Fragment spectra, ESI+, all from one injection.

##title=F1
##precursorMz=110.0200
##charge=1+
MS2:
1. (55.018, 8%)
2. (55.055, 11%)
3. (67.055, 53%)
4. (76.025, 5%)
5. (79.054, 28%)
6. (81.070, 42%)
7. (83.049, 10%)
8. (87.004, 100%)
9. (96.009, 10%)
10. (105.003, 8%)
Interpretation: Reads as magnesium adduct ion (MgC2H4N3O+). A better scan would help confirm this. RT 2.3 min.

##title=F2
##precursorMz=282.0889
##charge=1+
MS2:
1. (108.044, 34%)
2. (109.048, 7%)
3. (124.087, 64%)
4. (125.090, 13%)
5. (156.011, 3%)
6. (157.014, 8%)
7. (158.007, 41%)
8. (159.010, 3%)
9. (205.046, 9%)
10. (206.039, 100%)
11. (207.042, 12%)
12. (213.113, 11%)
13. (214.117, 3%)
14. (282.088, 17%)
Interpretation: Low-mass fragments fit 124.087 C6H10N3+, 108.044 C6H6NO+. RT 2.4 min.

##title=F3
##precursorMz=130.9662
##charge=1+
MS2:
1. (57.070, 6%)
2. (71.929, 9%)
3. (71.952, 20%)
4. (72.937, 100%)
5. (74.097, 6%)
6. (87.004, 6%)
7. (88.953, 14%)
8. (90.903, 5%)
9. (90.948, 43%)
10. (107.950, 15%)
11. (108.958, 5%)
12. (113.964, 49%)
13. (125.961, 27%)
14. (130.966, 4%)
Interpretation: Likely inorganic or metal-containing ion. RT 2.4 min.

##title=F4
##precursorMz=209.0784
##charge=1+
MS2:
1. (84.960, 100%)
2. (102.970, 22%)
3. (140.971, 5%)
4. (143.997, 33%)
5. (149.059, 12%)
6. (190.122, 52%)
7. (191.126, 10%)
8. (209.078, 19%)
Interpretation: Tentative composition C9H14NaO4+. Another ion of the same compound would help confirm this. Some main peaks are unassigned, so the spectrum may be mixed. RT 2.4 min.

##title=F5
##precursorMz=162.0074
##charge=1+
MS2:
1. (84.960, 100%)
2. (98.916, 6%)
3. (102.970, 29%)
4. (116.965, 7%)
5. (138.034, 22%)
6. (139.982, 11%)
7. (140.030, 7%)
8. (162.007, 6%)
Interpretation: Likely inorganic or metal-containing ion. RT 2.4 min.

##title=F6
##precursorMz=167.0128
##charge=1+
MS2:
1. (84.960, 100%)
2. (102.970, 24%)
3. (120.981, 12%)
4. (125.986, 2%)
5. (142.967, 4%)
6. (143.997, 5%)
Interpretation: Likely inorganic or metal-containing ion. RT 2.5 min.

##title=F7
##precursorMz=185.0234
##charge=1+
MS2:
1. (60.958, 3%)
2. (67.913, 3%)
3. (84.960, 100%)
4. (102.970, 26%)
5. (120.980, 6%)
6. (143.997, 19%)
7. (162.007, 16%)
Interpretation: Reads as calcium adduct ion (CaC5H9N2O3+). RT 2.6 min.

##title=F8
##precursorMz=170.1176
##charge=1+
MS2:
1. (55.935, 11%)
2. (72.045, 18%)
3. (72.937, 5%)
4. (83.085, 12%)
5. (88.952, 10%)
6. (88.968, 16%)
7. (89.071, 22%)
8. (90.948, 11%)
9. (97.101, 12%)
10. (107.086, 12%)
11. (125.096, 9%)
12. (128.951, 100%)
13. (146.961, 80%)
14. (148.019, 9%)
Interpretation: Composition C9H16NO2+; not identified further. Some main peaks are unassigned, so the spectrum may be mixed. RT 2.6 min.

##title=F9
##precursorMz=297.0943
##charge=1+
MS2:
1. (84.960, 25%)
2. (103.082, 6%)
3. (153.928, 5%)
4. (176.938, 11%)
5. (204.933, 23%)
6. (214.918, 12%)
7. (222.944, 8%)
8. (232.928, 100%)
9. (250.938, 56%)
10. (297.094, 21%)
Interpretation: Likely inorganic or metal-containing ion. RT 2.6 min.

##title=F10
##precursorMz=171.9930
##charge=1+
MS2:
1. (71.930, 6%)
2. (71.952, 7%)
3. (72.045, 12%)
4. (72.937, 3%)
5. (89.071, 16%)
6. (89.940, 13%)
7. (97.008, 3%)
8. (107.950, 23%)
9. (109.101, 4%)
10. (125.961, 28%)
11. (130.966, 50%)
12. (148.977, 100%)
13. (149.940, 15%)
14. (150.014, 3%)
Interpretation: Likely inorganic or metal-containing ion. RT 2.6 min.

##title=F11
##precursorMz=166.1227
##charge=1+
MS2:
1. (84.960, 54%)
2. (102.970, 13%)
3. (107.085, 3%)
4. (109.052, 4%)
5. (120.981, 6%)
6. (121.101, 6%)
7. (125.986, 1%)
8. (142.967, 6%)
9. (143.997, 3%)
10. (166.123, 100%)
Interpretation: Tentative composition C10H16NO+. RT 2.6 min.

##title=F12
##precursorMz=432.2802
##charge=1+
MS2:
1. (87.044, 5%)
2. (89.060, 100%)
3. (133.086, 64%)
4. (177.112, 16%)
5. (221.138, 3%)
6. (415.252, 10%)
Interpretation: Likely Nonaethylene glycol, OCCOCCOCCOCCOCCOCCOCCOCCOCCO (C18H38O10, [M+NH4]+). RT 2.6 min.
Candidates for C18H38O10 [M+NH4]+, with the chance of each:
- Nonaethylene glycol, OCCOCCOCCOCCOCCOCCOCCOCCOCCO, p=0.88
- other, p=0.12
Peak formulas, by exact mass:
- 87.044 C4H7O2+
- 89.060 C4H9O2+
- 133.086 C6H13O3+
- 177.112 C8H17O4+
- 415.252 C18H39O10+ (loss of NH3)

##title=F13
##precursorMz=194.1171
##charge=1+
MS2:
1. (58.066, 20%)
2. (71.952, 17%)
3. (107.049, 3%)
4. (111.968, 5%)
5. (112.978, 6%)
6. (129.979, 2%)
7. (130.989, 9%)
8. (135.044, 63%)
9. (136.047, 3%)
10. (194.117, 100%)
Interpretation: Ion C11H16NO2+, likely [M]+ of C11H16NO2; structure open. RT 2.7 min.
Candidates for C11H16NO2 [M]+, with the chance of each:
- (4-carboxyphenyl)methyl-trimethylazanium, C[N+](C)(C)Cc1ccc(C(=O)O)cc1, p=0.48
- (3-carboxyphenyl)methyl-trimethylazanium, C[N+](C)(C)Cc1cccc(C(=O)O)c1, p=0.03
- other, p=0.49
Peak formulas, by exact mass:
- 58.066 C3H8N+ (loss of C8H8O2)
- 107.049 C7H7O+ (loss of C4H9NO)
- 135.044 C8H7O2+ (loss of C3H9N)
- 194.117 C11H16NO2+ precursor

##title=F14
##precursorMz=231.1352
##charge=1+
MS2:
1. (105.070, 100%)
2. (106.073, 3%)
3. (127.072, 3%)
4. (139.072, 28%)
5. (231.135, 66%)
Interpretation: Tentatively 2-N-[(2-methylphenyl)methyl]-1,3,5-triazine-2,4,6-triamine, Cc1ccccc1CNc1nc(N)nc(N)n1 (C11H14N6, [M+H]+). RT 2.7 min.
Candidates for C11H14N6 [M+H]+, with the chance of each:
- 2-N-[(2-methylphenyl)methyl]-1,3,5-triazine-2,4,6-triamine, Cc1ccccc1CNc1nc(N)nc(N)n1, p=0.51
- 2-N-[(4-methylphenyl)methyl]-1,3,5-triazine-2,4,6-triamine, Cc1ccc(CNc2nc(N)nc(N)n2)cc1, p=0.04
- other, p=0.45

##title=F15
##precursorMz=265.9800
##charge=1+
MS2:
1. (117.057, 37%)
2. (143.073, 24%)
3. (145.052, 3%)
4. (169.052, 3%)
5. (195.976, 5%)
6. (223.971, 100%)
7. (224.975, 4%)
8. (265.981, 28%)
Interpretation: Ion C11H9BrNO2+, likely [M+H]+ of C11H8BrNO2; structure open. RT 2.7 min.
Peak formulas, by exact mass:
- 117.057 C8H7N+•
- 143.073 C10H9N+•
- 195.976 C8H7BrN+ (loss of C3H2O2)
- 223.971 C9H7BrNO+ (loss of C2H2O)
- 265.981 C11H9BrNO2+ precursor

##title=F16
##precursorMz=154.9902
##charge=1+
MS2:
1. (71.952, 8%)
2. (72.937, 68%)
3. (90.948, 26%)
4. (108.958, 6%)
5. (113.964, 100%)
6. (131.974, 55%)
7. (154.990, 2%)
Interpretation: Likely inorganic or metal-containing ion. RT 2.7 min.

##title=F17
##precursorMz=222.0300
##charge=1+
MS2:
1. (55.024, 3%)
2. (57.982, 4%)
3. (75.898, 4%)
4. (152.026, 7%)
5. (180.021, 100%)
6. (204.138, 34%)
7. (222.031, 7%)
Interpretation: Ion C11H9ClNO2+, likely [M+H]+ of C11H8ClNO2; structure open. RT 2.8 min.
Peak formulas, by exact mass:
- 152.026 C8H7ClN+ (loss of C3H2O2)
- 180.021 C9H7ClNO+ (loss of C2H2O)
- 222.031 C11H9ClNO2+ precursor

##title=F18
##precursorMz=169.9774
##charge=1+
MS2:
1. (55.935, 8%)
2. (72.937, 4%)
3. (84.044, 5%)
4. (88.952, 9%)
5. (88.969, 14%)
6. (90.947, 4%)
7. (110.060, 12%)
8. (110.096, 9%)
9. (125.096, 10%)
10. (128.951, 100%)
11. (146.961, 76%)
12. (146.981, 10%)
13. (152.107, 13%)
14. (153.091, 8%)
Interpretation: Likely inorganic or metal-containing ion. RT 2.8 min.

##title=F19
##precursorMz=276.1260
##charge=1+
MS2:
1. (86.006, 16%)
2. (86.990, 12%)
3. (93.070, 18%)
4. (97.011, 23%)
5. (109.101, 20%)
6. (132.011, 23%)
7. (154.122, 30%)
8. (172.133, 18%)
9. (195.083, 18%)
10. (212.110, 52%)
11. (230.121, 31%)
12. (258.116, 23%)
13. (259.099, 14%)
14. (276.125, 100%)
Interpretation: Tentatively 2-(7-carboxyheptyl)-1,3-thiazolidine-4-carboxylic acid, O=C(O)CCCCCCCC1NC(C(=O)O)CS1 (C12H21NO4S, [M+H]+). RT 2.8 min.
Candidates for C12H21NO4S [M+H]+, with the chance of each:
- 2-(7-carboxyheptyl)-1,3-thiazolidine-4-carboxylic acid, O=C(O)CCCCCCCC1NC(C(=O)O)CS1, p=0.53
- other, p=0.47
Peak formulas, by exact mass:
- 86.006 C3H4NS+ (loss of C9H18O4)
- 86.990 C3H3OS+ (loss of C9H19NO3)
- 93.070 C7H9+ (loss of C5H13NO4S)
- 97.011 C5H5S+ (loss of C7H17NO4)
- 109.101 C8H13+ (loss of C4H9NO4S)
- 132.011 C4H6NO2S+ (loss of C8H16O2)
- 154.122 C9H16NO+ (loss of C3H6O3S)
- 172.133 C9H18NO2+ (loss of C3H4O2S)
- 195.083 C11H15OS+ (loss of CH7NO3)
- 212.110 C11H18NOS+ (loss of CH2O2 + H2O)
- 230.121 C11H20NO2S+ (loss of CH2O2)
- 258.116 C12H20NO3S+ (loss of H2O)
- 259.099 C12H19O4S+ (loss of NH3)
- 276.125 C12H22NO4S+ precursor

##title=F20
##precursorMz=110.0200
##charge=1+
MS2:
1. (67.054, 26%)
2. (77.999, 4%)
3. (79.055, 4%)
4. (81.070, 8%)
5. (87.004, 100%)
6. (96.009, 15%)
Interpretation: Unknown. RT 2.8 min.

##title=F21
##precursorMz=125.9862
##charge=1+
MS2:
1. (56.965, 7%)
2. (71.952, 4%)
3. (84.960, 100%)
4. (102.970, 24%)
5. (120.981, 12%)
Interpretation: Reads as calcium adduct ion (CaC3H4NO2+). RT 2.9 min.

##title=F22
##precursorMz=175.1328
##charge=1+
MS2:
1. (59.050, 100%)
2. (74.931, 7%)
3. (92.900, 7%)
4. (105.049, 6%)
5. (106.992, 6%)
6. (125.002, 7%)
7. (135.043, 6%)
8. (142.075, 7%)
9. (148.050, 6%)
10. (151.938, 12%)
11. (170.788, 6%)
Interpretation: Ion C9H19O3+, likely [M+H]+ of C9H18O3; structure open. A better scan would help confirm this. RT 2.9 min.
Candidates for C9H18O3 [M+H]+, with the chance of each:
- 2,4,6-Triethyl-1,3,5-trioxane, CCC1OC(CC)OC(CC)O1, p=0.44
- other, p=0.56
Peak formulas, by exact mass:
- 59.050 C3H7O+ (loss of C6H12O2)

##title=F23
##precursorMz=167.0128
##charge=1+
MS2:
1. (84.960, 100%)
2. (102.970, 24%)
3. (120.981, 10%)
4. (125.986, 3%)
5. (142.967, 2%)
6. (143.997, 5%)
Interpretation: Likely inorganic or metal-containing ion. RT 3.0 min.

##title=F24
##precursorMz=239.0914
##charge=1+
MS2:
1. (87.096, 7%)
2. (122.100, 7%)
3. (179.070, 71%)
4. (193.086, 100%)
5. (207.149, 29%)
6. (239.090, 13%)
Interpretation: Ion C12H15O5+, likely [M+H]+ of C12H14O5; structure open. RT 3.1 min.
Candidates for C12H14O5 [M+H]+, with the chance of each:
- 3-(4-methoxyphenyl)pentanedioic acid, COc1ccc(C(CC(=O)O)CC(=O)O)cc1, p=0.36
- COc1cc(CCC(=O)O)cc2c1OCCO2, p=0.11
- 2,2,3-triacetylcyclohexane-1,4-dione, CC(=O)C1C(=O)CCC(=O)C1(C(C)=O)C(C)=O, p=0.08
- COc1cc2c(cc1CCC(=O)O)OCCO2, p=0.05
- other, p=0.40
Peak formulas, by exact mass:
- 179.070 C10H11O3+ (loss of C2H4O2)
- 193.086 C11H13O3+ (loss of CH2O2)
- 239.090 C12H15O5+ precursor

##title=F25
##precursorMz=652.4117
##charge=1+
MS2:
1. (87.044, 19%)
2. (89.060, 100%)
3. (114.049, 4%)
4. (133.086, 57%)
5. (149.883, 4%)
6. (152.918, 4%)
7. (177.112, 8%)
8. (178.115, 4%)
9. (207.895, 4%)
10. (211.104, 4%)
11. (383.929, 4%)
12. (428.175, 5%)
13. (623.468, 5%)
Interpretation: Likely HO-PEG14-OH, OCCOCCOCCOCCOCCOCCOCCOCCOCCOCCOCCOCCOCCOCCO (C28H58O15, [M+NH4]+). RT 3.1 min.
Candidates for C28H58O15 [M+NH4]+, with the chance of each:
- HO-PEG14-OH, OCCOCCOCCOCCOCCOCCOCCOCCOCCOCCOCCOCCOCCOCCO, p=0.84
- other, p=0.16
Peak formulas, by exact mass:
- 87.044 C4H7O2+
- 89.060 C4H9O2+
- 133.086 C6H13O3+
- 177.112 C8H17O4+

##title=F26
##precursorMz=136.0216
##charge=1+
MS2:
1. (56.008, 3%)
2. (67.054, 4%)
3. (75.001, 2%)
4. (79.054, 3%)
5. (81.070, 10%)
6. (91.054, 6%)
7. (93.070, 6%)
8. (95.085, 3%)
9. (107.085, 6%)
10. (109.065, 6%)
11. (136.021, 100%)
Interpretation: Unknown. RT 3.1 min.

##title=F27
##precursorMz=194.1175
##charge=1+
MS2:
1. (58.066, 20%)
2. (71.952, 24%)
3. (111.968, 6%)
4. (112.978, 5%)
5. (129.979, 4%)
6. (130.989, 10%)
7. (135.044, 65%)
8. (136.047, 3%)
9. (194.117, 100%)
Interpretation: Ion C11H16NO2+, likely [M]+ of C11H16NO2; structure open. RT 3.2 min.
Candidates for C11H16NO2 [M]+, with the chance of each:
- (4-carboxyphenyl)methyl-trimethylazanium, C[N+](C)(C)Cc1ccc(C(=O)O)cc1, p=0.48
- (3-carboxyphenyl)methyl-trimethylazanium, C[N+](C)(C)Cc1cccc(C(=O)O)c1, p=0.03
- other, p=0.49
Peak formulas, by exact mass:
- 58.066 C3H8N+ (loss of C8H8O2)
- 135.044 C8H7O2+ (loss of C3H9N)
- 194.117 C11H16NO2+ precursor

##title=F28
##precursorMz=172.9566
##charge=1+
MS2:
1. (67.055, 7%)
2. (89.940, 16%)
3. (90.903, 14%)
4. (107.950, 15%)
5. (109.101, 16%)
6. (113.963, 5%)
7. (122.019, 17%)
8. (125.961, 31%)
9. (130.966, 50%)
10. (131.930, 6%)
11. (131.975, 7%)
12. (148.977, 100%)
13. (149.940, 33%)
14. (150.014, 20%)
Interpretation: Likely inorganic or metal-containing ion. RT 3.2 min.

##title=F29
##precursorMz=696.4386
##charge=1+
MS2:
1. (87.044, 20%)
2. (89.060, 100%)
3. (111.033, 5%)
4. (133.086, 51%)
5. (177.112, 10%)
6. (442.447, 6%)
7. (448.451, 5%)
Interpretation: Likely HO-PEG15-OH, OCCOCCOCCOCCOCCOCCOCCOCCOCCOCCOCCOCCOCCOCCOCCO (C30H62O16, [M+NH4]+). RT 3.2 min.
Candidates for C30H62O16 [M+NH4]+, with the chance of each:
- HO-PEG15-OH, OCCOCCOCCOCCOCCOCCOCCOCCOCCOCCOCCOCCOCCOCCOCCO, p=0.89
- other, p=0.11
Peak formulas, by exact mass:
- 87.044 C4H7O2+
- 89.060 C4H9O2+
- 133.086 C6H13O3+
- 177.112 C8H17O4+

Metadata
Organism or sample type: Homo sapiens
Mass spectrometer: Q Exactive
Material: blood plasma
Time: Visit1
Clinical group: healthy baseline
Method: C18 positive mode Q Exactive
Extract: methanol-water (4:1)
Sampling clock time: 8:05
Title: ONR Primary - Human-Plasma
MassIVE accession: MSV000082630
